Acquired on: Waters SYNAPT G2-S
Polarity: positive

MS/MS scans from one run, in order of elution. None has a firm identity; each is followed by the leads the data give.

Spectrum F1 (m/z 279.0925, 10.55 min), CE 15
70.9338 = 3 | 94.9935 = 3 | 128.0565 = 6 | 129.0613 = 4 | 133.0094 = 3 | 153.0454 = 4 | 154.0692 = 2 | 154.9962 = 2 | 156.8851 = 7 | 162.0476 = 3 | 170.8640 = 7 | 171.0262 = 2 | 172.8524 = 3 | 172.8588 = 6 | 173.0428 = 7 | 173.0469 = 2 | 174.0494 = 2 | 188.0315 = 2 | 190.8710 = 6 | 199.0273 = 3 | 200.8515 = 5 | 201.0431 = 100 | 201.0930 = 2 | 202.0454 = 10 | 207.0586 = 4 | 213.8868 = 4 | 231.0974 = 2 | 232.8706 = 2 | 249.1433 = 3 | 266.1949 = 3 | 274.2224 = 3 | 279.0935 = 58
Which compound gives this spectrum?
Composition C18H16OP+; not identified further. Some main peaks are unassigned, so the spectrum may be mixed.

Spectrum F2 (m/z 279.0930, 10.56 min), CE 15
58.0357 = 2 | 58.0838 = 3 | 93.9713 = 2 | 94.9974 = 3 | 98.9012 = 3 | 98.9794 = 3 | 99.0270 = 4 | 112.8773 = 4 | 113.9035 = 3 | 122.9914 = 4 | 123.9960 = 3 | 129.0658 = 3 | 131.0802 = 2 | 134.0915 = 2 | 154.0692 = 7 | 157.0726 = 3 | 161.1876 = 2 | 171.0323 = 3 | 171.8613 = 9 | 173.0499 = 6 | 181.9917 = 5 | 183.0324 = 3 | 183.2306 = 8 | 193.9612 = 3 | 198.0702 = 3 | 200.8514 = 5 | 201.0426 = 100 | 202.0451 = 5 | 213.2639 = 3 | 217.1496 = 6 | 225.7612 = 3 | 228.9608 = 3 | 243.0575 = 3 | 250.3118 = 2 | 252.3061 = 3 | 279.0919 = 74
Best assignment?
Composition C18H16OP+; not identified further. Some main peaks are unassigned, so the spectrum may be mixed.

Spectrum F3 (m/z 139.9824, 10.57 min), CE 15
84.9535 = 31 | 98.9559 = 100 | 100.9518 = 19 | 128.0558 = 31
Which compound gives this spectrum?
Likely inorganic or metal-containing ion. A better scan would help confirm this. Confidence 0.78.

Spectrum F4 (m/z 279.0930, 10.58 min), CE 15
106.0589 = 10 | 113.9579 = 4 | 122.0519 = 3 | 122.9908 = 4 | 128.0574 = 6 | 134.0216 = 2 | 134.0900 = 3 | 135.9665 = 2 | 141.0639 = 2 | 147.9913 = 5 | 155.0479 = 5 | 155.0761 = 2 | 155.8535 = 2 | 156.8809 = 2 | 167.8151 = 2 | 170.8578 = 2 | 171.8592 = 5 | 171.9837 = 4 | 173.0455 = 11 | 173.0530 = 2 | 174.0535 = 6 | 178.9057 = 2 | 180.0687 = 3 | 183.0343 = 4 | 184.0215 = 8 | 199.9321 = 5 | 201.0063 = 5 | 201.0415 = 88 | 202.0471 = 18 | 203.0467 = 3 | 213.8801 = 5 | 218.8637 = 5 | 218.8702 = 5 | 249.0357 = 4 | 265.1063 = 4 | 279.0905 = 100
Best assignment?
Composition C18H16OP+; not identified further. Some main peaks are unassigned, so the spectrum may be mixed.

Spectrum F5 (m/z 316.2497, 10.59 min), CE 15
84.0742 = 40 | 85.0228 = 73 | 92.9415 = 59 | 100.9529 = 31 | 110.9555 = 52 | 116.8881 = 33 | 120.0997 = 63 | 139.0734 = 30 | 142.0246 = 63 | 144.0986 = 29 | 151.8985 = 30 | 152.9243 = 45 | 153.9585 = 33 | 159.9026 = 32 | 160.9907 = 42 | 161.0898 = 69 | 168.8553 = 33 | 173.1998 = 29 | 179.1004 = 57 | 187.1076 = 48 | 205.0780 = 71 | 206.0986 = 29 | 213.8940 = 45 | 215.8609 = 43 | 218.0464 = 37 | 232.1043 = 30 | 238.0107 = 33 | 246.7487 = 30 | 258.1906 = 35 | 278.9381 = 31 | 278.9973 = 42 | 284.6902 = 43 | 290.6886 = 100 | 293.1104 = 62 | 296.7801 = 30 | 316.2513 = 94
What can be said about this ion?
Unknown.

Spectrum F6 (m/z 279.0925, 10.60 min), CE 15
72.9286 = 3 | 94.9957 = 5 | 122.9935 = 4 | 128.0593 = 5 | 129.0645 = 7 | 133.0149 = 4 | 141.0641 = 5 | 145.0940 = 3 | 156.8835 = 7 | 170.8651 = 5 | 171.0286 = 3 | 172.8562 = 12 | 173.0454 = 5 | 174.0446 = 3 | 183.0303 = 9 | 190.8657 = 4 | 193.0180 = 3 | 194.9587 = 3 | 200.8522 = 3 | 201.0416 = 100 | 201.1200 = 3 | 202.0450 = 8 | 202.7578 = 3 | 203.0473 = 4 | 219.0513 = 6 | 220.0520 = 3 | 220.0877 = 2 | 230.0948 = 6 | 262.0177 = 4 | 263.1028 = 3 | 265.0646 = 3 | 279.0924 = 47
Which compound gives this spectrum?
Composition C18H16OP+; not identified further. Some main peaks are unassigned, so the spectrum may be mixed.

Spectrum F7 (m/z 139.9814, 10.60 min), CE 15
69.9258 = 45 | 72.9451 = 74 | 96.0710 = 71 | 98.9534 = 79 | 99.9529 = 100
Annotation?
Likely inorganic or metal-containing ion. A better scan would help confirm this. Confidence 0.77.

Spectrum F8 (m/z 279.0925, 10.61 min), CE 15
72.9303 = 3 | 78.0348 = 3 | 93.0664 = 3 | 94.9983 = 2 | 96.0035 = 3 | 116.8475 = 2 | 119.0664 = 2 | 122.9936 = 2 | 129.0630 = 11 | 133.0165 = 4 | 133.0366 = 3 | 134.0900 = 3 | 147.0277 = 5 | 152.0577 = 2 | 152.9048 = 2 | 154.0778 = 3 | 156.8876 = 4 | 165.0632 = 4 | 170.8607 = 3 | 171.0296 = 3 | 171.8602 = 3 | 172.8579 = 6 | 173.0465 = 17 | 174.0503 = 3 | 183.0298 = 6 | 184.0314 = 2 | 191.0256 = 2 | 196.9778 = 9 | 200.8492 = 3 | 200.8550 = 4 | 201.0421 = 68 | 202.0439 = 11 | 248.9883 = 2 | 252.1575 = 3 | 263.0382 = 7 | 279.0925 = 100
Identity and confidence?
Composition C18H16OP+; not identified further. Some main peaks are unassigned, so the spectrum may be mixed.

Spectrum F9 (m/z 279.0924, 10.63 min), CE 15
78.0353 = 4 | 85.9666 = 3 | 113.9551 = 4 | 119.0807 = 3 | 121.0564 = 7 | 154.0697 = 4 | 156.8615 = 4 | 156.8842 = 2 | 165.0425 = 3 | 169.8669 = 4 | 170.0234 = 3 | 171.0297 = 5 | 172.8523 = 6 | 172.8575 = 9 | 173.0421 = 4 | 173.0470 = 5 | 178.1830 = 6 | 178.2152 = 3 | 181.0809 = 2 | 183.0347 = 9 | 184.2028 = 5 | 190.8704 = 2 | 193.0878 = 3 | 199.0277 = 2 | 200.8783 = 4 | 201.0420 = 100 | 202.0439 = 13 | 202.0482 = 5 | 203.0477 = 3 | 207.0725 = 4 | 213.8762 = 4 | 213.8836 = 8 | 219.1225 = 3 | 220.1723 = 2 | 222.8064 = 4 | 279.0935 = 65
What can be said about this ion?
Composition C18H16OP+; not identified further. Some main peaks are unassigned, so the spectrum may be mixed.

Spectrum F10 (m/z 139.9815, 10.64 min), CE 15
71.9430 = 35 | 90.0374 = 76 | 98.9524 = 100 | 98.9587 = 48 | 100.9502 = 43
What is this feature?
Likely inorganic or metal-containing ion. A better scan would help confirm this. Confidence 0.78.

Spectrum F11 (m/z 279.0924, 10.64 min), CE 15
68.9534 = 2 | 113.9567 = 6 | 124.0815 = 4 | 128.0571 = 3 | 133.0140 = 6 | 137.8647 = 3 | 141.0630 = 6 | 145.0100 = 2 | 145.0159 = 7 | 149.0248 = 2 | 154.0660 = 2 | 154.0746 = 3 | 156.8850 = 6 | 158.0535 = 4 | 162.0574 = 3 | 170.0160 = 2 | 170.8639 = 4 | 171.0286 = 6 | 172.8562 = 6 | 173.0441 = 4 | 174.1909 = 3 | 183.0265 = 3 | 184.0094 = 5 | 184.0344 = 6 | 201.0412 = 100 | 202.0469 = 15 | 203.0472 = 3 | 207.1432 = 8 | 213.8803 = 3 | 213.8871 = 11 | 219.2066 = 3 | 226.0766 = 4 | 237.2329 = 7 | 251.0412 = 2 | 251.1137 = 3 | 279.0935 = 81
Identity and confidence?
Ion formula probably C18H16OP+. Some main peaks are unassigned, so the spectrum may be mixed.

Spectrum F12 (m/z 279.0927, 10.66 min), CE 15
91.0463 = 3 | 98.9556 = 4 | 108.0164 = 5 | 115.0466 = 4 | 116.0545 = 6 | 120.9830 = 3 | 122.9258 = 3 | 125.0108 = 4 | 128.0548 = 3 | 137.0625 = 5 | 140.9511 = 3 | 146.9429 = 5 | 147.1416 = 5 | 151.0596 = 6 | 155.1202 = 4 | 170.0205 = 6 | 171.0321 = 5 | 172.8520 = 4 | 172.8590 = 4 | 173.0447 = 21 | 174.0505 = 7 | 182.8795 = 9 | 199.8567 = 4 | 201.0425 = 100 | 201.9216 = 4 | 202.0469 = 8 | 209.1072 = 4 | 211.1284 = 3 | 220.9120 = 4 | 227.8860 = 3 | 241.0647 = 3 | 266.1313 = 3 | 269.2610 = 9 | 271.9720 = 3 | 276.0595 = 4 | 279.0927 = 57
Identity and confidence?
Ion formula probably C18H16OP+. Some main peaks are unassigned, so the spectrum may be mixed.

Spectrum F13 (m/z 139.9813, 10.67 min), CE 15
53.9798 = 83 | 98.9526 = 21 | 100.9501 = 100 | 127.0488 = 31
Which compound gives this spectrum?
Likely inorganic or metal-containing ion. A better scan would help confirm this. Confidence 0.78.

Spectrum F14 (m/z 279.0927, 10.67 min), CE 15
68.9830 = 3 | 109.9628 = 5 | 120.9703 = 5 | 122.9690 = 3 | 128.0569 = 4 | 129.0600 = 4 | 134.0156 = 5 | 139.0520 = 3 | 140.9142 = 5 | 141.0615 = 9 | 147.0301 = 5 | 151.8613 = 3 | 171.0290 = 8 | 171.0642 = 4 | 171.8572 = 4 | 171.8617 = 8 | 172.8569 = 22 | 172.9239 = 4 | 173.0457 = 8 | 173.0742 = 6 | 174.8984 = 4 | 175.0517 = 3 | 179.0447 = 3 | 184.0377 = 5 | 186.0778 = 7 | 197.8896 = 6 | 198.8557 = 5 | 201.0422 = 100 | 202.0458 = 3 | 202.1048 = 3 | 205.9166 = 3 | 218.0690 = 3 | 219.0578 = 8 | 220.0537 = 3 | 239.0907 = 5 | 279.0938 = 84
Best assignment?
Composition C18H16OP+; not identified further. Some main peaks are unassigned, so the spectrum may be mixed.

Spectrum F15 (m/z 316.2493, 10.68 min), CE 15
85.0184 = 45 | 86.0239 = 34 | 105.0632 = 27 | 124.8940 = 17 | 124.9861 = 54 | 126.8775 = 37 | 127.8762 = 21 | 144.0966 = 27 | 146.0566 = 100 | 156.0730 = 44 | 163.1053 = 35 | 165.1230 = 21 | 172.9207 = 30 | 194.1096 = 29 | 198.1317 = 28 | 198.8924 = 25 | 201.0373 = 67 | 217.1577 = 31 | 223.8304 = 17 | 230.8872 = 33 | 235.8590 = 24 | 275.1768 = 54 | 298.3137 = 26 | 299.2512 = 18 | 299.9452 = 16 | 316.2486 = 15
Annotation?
Not annotated.

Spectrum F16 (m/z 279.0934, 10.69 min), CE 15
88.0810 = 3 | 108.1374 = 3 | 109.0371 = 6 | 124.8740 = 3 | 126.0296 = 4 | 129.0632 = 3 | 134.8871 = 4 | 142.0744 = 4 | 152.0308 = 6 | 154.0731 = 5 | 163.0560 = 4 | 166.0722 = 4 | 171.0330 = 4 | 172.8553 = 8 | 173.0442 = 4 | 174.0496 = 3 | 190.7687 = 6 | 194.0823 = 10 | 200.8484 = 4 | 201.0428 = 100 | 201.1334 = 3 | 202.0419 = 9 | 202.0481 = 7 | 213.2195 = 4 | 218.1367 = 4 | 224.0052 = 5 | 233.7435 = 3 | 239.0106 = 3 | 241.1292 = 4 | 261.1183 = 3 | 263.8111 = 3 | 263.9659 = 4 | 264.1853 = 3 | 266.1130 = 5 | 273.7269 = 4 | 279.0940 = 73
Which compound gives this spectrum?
Ion formula probably C18H16OP+. Some main peaks are unassigned, so the spectrum may be mixed.
